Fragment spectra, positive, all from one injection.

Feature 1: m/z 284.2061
73.0650 53 C4H9O+
89.0597 100 C4H9O2+
90.0630 4
117.0909 64 C6H13O2+
133.0859 51
134.0890 3
161.1171 13
177.1120 8
239.1490 5 C10H23O6+
267.1798 36 C12H27O6+
ID: [M+NH4]+ of C12H26O6; best candidate, uncertain: 3,6,9,12,15-Pentaoxaheptadecan-1-ol, CCOCCOCCOCCOCCOCCO. RT = 2.5 min.
Candidates for C12H26O6 [M+NH4]+, with the chance of each: 62% 3,6,9,12,15-Pentaoxaheptadecan-1-ol, CCOCCOCCOCCOCCOCCO; 38% not listed

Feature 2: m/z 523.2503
89.0597 41 C4H9O2+
98.9842 5 H4O4P+
109.0049 100 C2H6O3P+
133.0860 18
135.0207 5 C4H8O3P+
153.0312 65 C4H10O4P+
197.0575 11 C6H14O5P+
241.0840 8 C8H18O6P+
285.1092 10 C10H22O7P+
523.2506 17 C20H44O13P+ (precursor)
ID: Likely formula C20H43O13P ([M+H]+, ion C20H44O13P+). RT = 2.4 min.
Candidates for C20H43O13P [M+H]+, with the chance of each: 22% O=P(O)(O)CCOCCOCCOCCOCCOCCOCCOCCOCCOCCO (in silico); 78% not listed

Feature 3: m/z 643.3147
65.0018 1
73.0062 1
85.0191 1
89.0597 1 C4H9O2+
99.0879 1
133.0857 1
135.1453 1
481.2618 33 C20H42NaO11+
482.2649 4
643.3148 100 C26H52NaO16+ (precursor)
ID: Ion formula probably C26H52NaO16+. This scan alone may not settle the call. RT = 2.5 min

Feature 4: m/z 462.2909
57.0339 7 C3H5O+
87.0441 12 C4H7O2+
89.0597 100 C4H9O2+
101.0597 16 C5H9O2+
133.0859 68
145.0859 11 C7H13O3+
163.0964 3
177.1121 13 C8H17O4+
195.1229 4
445.2645 12 C19H41O11+
ID: [M+NH4]+ of C19H40O11; a weak lead is OCCOCCOCCOCCOCCOCCOCCOCCOCCOCO or something close to it. RT = 2.5 min.
Candidates for C19H40O11 [M+NH4]+, with the chance of each: 8% OCCOCCOCCOCCOCCOCCOCCOCCOCC(O)CO (in silico); 3% OCCOCCOCCOCCOCCOCCOCCOCCOCCOCO; 89% not listed

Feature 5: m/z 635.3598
89.0598 35 C4H9O2+
126.0551 61 C6H8NO2+
133.0858 17
138.0549 55 C7H8NO2+
144.0656 13 C6H10NO3+
168.0656 18 C8H10NO3+
186.0763 32 C8H12NO4+
204.0869 100 C8H14NO5+
415.2537 18 C18H39O10+
437.2366 38
ID: Likely formula C26H51NO15 ([M+NH4]+, ion C26H55N2O15+). RT = 2.5 min.
Candidates for C26H51NO15 [M+NH4]+, with the chance of each: 17% CC(=O)NC1C(OCCOCCOCCOCCOCCOCCOCCOCCOCCO)OC(CO)C(O)C1O (in silico); 83% not listed

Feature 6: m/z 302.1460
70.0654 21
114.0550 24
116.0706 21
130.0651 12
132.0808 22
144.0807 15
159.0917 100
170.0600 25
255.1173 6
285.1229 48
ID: Small ions: 159.0917 C10H11N2+, 144.0807 C10H10N+, 132.0808 C9H10N+, 130.0651 C9H8N+, 116.0706 C5H10NO2+, 114.0550 C5H8NO2+, 70.0654 C4H8N+. Possible markers: 159.0917 (tryptophan immonium), 70.0654 (proline immonium). RT = 2.5 min

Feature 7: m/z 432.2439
59.0496 7 C3H7O+
87.0441 35 C4H7O2+
89.0597 100 C4H9O2+
103.0389 25 C4H7O3+
103.0753 9 C5H11O2+
131.0703 15 C6H11O3+
133.0859 57
175.0964 7 C8H15O4+
177.1121 15 C8H17O4+
415.2540 6
ID: Ion formula probably C17H38NO11+. RT = 2.5 min.
Candidates for C17H34O11 [M+NH4]+, with the chance of each: 49% O=C(O)OCCOCCOCCOCCOCCOCCOCCOCCO; 51% not listed

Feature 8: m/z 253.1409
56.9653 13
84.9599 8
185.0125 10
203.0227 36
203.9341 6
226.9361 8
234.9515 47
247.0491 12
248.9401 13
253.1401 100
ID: Ion formula probably C12H22NaO4+. This spectrum alone may not be enough to confirm it. Much of the strong signal is not assigned to this ion. RT = 2.5 min

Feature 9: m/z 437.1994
217.1048 22 C8H18NaO5+
261.1304 32 C10H22NaO6+
275.1096 29 C10H20NaO7+
305.1565 37 C12H26NaO7+
319.1359 21 C12H24NaO8+
349.1832 100 C14H30NaO8+
363.1631 22
368.8869 16
378.8708 43
379.1940 44 C15H32NaO9+
ID: Likely formula C17H34O11 ([M+Na]+, ion C17H34NaO11+). RT = 2.5 min

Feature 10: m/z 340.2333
59.0496 9 C3H7O+
84.0445 15 C4H6NO+
87.0441 61 C4H7O2+
89.0598 85 C4H9O2+
103.0390 16 C4H7O3+
103.0754 9 C5H11O2+
129.0546 9 C6H9O3+
131.0704 14 C6H11O3+
133.0859 41
340.2334 100 C15H34NO7+ (precursor)
ID: Ion formula probably C15H34NO7+. Another ion of the same compound would help confirm this. RT = 2.4 min

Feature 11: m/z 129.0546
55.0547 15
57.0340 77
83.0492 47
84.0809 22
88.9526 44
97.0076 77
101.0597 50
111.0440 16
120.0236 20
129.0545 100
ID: Neutral losses: H2O to 111.0440, CO to 101.0597, CH2O2 to 83.0492, C2H2O3 to 55.0547. Small ions: 111.0440 C6H7O2+, 101.0597 C5H9O2+, 83.0492 C5H7O+, 57.0340 C3H5O+, 55.0547 C4H7+. RT = 2.4 min

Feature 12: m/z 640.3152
89.0599 2 C4H9O2+
133.0857 1
437.2357 40 C18H38NaO10+
438.2390 4
520.2738 1
640.3153 100 C26H51NNaO15+ (precursor)
ID: Likely formula C26H51NO15 ([M+Na]+, ion C26H51NNaO15+). Another ion of the same compound would help confirm this. RT = 2.5 min

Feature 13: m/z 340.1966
87.0441 30 C4H7O2+
89.0597 43 C4H9O2+
103.0390 100 C4H7O3+
131.0703 12 C6H11O3+
133.0859 37
147.0652 15 C6H11O4+
175.0966 7 C8H15O4+
191.0913 6 C8H15O5+
235.1177 7 C10H19O6+
340.1969 17 C14H30NO8+ (precursor)
ID: [M+NH4]+ of C14H26O8; best candidate, uncertain: 1,4,7,10,13,16,19-heptaoxacyclohenicosan-2-one, O=C1COCCOCCOCCOCCOCCOCCO1. RT = 2.5 min.
Candidates for C14H26O8 [M+NH4]+, with the chance of each: 64% 1,4,7,10,13,16,19-heptaoxacyclohenicosan-2-one, O=C1COCCOCCOCCOCCOCCOCCO1; 36% not listed

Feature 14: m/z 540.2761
89.0597 52 C4H9O2+
109.0049 100 C2H6O3P+
133.0858 22
135.0204 7 C4H8O3P+
153.0311 68 C4H10O4P+
197.0573 11 C6H14O5P+
241.0834 9 C8H18O6P+
285.1092 7 C10H22O7P+
523.2508 50 C20H44O13P+
524.2573 4
ID: Ion formula probably C20H47NO13P+. Another ion of the same compound would help confirm this. RT = 2.4 min

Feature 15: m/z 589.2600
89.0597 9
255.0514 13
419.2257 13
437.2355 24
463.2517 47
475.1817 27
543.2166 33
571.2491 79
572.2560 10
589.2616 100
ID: Neutral losses: H2O to 571.2491, C2H6O to 543.2166. Small ions: 89.0597 C4H9O2+. RT = 2.5 min

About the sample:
Organism or sample type: Homo sapiens
Mass spectrometer: Q Exactive
Study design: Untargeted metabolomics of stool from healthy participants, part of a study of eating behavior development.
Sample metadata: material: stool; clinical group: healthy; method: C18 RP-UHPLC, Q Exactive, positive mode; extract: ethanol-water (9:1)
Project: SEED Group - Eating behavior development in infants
Tags: Metabolomics
